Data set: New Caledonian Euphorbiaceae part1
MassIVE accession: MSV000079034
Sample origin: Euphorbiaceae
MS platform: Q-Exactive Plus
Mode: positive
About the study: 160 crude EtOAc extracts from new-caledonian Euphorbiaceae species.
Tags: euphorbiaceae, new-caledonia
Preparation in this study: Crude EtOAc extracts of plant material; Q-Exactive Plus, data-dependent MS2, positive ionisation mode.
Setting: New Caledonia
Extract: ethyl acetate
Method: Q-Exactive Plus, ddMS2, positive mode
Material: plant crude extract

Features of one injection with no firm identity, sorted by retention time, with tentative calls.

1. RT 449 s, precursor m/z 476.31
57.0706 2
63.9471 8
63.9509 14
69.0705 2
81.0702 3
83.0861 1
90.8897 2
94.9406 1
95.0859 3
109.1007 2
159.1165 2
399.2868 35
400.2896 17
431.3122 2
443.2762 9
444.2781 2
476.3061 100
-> Low-mass fragments fit 95.0859 C7H11+, 81.0702 C6H9+. Formula: undetermined. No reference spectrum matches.

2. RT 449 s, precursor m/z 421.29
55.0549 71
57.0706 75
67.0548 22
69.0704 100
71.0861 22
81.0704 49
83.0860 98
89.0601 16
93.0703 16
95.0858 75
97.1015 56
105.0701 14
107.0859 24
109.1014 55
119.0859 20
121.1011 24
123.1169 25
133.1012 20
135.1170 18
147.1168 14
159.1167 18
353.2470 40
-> Low-mass fragments fit 159.1167 C12H15+, 147.1168 C11H15+, 135.1170 C10H15+, 133.1012 C10H13+, 123.1169 C9H15+, 121.1011 C9H13+, 119.0859 C9H11+, 109.1014 C8H13+, 107.0859 C8H11+, 105.0701 C8H9+, 97.1015 C7H13+, 95.0858 C7H11+, 93.0703 C7H9+, 89.0601 C4H9O2+, 83.0860 C6H11+, 81.0704 C6H9+. Formula: undetermined. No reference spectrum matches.

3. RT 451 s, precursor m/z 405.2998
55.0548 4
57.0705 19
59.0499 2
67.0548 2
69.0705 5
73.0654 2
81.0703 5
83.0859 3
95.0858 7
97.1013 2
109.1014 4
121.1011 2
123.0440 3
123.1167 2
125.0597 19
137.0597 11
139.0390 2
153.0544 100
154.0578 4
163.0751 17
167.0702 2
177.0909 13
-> Low-mass fragments fit 153.0544 C8H9O3+, 125.0597 C7H9O2+, 95.0858 C7H11+. Formula: undetermined. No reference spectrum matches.

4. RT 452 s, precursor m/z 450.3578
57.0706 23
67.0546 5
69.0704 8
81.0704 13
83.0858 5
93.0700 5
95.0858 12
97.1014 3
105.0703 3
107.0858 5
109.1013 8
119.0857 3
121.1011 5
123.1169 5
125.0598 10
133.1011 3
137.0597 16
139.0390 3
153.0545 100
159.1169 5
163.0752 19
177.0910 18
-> Low-mass fragments fit 159.1169 C12H15+, 153.0545 C8H9O3+, 137.0597 C8H9O2+, 125.0598 C7H9O2+, 121.1011 C9H13+, 109.1013 C8H13+, 107.0858 C8H11+, 95.0858 C7H11+, 93.0700 C7H9+, 69.0704 C5H9+, 67.0546 C5H7+. Formula: undetermined. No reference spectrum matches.

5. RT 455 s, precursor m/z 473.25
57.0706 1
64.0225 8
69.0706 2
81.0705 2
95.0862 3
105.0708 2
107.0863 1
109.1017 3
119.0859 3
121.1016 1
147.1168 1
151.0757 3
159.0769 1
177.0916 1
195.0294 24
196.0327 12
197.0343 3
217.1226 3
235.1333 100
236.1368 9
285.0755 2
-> Formula: undetermined. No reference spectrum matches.

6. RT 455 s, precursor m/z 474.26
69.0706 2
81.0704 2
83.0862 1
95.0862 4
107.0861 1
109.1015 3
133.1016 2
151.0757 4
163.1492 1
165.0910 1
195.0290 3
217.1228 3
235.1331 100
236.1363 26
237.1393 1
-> Formula: undetermined. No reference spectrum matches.

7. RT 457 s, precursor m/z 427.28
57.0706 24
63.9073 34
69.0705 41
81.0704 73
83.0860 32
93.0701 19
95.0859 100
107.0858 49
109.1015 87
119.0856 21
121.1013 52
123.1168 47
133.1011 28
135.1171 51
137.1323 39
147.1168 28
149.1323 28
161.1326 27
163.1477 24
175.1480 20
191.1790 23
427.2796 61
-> Low-mass fragments fit 161.1326 C12H17+, 149.1323 C11H17+, 147.1168 C11H15+, 137.1323 C10H17+, 135.1171 C10H15+, 133.1011 C10H13+, 123.1168 C9H15+, 121.1013 C9H13+, 119.0856 C9H11+, 109.1015 C8H13+, 107.0858 C8H11+, 95.0859 C7H11+, 93.0701 C7H9+, 83.0860 C6H11+, 81.0704 C6H9+. Formula: undetermined. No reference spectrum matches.

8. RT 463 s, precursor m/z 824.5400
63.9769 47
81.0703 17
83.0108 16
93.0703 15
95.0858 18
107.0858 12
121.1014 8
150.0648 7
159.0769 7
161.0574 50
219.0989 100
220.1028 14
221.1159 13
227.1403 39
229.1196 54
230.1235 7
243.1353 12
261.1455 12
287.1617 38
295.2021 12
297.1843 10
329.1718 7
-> Low-mass fragments fit 159.0769 C6H11N2O3+, 121.1014 C9H13+, 107.0858 C8H11+, 95.0858 C7H11+, 93.0703 C7H9+, 81.0703 C6H9+. Formula: undetermined. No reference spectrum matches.

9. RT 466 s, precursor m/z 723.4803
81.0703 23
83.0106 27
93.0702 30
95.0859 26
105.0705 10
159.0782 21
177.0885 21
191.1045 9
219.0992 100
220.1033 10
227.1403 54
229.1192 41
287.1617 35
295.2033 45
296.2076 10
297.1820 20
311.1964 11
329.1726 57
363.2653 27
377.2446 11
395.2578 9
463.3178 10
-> Low-mass fragments fit 95.0859 C7H11+, 93.0702 C7H9+, 81.0703 C6H9+. Formula: undetermined. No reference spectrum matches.

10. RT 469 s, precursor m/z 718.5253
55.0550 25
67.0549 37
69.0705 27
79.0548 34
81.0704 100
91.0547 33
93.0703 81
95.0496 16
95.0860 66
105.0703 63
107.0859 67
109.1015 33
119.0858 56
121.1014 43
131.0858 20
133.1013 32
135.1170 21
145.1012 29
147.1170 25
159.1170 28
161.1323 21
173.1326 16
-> Low-mass fragments fit 173.1326 C13H17+, 161.1323 C12H17+, 159.1170 C12H15+, 147.1170 C11H15+, 145.1012 C11H13+, 135.1170 C10H15+, 133.1013 C10H13+, 131.0858 C10H11+, 121.1014 C9H13+, 119.0858 C9H11+, 109.1015 C8H13+, 107.0859 C8H11+, 105.0703 C8H9+, 95.0860 C7H11+, 95.0496 C6H7O+, 93.0703 C7H9+, 91.0547 C7H7+. Formula: undetermined. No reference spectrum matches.

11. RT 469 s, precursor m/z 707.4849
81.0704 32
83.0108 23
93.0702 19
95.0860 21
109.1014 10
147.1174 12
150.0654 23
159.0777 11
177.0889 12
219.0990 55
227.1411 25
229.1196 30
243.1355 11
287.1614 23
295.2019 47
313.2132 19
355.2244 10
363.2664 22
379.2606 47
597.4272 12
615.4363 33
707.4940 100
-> Low-mass fragments fit 147.1174 C11H15+, 109.1014 C8H13+, 95.0860 C7H11+, 93.0702 C7H9+, 81.0704 C6H9+. Formula: undetermined. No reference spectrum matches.

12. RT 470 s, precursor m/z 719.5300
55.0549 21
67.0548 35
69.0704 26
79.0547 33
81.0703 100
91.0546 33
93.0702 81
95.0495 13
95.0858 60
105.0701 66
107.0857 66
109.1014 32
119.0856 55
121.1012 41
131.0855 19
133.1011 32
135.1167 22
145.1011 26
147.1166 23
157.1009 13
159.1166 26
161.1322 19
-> Low-mass fragments fit 161.1322 C12H17+, 159.1166 C12H15+, 157.1009 C12H13+, 147.1166 C11H15+, 145.1011 C11H13+, 135.1167 C10H15+, 133.1011 C10H13+, 131.0855 C10H11+, 121.1012 C9H13+, 119.0856 C9H11+, 109.1014 C8H13+, 107.0857 C8H11+, 105.0701 C8H9+, 95.0858 C7H11+, 95.0495 C6H7O+, 93.0702 C7H9+, 91.0546 C7H7+, 81.0703 C6H9+, 79.0547 C6H7+. Formula: undetermined. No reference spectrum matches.

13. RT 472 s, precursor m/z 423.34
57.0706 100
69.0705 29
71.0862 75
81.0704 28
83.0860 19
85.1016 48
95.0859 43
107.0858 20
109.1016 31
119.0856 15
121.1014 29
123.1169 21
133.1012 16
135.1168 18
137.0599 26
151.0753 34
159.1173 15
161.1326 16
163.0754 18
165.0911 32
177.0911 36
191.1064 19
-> Low-mass fragments fit 165.0911 C10H13O2+, 161.1326 C12H17+, 159.1173 C12H15+, 137.0599 C8H9O2+, 135.1168 C10H15+, 133.1012 C10H13+, 123.1169 C9H15+, 121.1014 C9H13+, 119.0856 C9H11+, 109.1016 C8H13+, 107.0858 C8H11+, 95.0859 C7H11+, 85.1016 C6H13+, 83.0860 C6H11+, 81.0704 C6H9+. Formula: undetermined. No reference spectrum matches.

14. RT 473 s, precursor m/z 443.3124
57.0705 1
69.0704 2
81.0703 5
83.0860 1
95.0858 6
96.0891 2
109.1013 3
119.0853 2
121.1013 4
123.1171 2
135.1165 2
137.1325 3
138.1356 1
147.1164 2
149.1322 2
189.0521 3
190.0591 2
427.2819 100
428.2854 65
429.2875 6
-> Low-mass fragments fit 95.0858 C7H11+, 81.0703 C6H9+. Formula: undetermined. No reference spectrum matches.

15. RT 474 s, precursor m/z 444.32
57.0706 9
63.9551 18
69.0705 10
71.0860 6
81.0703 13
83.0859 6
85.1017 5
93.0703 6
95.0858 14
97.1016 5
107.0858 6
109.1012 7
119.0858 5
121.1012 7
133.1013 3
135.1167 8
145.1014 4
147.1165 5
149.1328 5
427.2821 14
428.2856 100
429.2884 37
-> Low-mass fragments fit 147.1165 C11H15+, 135.1167 C10H15+, 121.1012 C9H13+, 119.0858 C9H11+, 109.1012 C8H13+, 107.0858 C8H11+, 97.1016 C7H13+, 95.0858 C7H11+, 93.0703 C7H9+, 85.1017 C6H13+, 83.0859 C6H11+, 81.0703 C6H9+, 71.0860 C5H11+. Formula: undetermined. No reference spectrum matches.

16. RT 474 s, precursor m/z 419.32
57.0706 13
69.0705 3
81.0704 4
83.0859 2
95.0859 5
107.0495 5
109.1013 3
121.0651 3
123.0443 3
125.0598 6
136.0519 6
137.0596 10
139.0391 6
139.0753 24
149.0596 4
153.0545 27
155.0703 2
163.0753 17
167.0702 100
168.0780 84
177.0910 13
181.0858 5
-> Low-mass fragments fit 153.0545 C8H9O3+, 139.0391 C7H7O3+, 125.0598 C7H9O2+, 107.0495 C7H7O+, 95.0859 C7H11+. Formula: undetermined. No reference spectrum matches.

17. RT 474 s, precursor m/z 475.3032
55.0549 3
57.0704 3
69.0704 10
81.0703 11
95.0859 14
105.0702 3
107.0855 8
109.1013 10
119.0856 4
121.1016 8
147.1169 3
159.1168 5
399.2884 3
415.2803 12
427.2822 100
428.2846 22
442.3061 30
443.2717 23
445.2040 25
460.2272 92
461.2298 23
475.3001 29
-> Low-mass fragments fit 121.1016 C9H13+, 109.1013 C8H13+, 107.0855 C8H11+, 95.0859 C7H11+, 81.0703 C6H9+, 69.0704 C5H9+. Formula: undetermined. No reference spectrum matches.

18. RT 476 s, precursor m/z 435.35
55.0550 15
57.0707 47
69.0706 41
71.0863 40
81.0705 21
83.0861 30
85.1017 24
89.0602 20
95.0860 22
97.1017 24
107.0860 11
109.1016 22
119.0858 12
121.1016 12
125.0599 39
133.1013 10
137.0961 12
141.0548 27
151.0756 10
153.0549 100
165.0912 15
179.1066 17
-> Low-mass fragments fit 165.0912 C10H13O2+, 153.0549 C8H9O3+, 151.0756 C9H11O2+, 141.0548 C7H9O3+, 137.0961 C9H13O+, 133.1013 C10H13+, 125.0599 C7H9O2+, 121.1016 C9H13+, 119.0858 C9H11+, 109.1016 C8H13+, 107.0860 C8H11+, 97.1017 C7H13+, 95.0860 C7H11+, 89.0602 C4H9O2+, 85.1017 C6H13+. Formula: undetermined. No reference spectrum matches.

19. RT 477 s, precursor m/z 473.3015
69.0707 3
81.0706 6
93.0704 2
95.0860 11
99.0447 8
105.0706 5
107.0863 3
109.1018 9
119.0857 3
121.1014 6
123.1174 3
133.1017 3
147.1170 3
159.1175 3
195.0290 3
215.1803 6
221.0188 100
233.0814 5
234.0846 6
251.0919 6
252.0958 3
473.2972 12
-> Low-mass fragments fit 121.1014 C9H13+, 95.0860 C7H11+. Formula: undetermined. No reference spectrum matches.

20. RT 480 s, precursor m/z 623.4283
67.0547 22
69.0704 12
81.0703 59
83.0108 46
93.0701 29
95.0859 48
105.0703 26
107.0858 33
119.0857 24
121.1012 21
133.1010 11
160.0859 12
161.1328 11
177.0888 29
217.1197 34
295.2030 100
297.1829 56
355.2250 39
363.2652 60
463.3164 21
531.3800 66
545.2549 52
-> Low-mass fragments fit 161.1328 C12H17+, 133.1010 C10H13+, 121.1012 C9H13+, 119.0857 C9H11+, 107.0858 C8H11+, 105.0703 C8H9+, 95.0859 C7H11+, 93.0701 C7H9+, 81.0703 C6H9+, 67.0547 C5H7+. Formula: undetermined. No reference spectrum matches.

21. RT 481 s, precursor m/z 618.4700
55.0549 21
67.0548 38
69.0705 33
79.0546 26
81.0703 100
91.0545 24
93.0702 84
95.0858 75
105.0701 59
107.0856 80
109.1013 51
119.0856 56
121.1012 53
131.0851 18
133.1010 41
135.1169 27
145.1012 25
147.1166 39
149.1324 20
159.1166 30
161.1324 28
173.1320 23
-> Low-mass fragments fit 161.1324 C12H17+, 159.1166 C12H15+, 149.1324 C11H17+, 147.1166 C11H15+, 145.1012 C11H13+, 135.1169 C10H15+, 133.1010 C10H13+, 121.1012 C9H13+, 119.0856 C9H11+, 109.1013 C8H13+, 107.0856 C8H11+, 105.0701 C8H9+, 95.0858 C7H11+, 93.0702 C7H9+, 91.0545 C7H7+, 81.0703 C6H9+, 79.0546 C6H7+. Formula: undetermined. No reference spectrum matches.

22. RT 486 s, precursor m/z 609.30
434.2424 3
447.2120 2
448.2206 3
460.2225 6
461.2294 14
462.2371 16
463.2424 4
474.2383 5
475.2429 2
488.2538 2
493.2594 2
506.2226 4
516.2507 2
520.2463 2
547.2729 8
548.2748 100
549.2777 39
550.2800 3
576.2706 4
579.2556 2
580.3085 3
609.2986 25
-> Formula: undetermined. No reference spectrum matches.
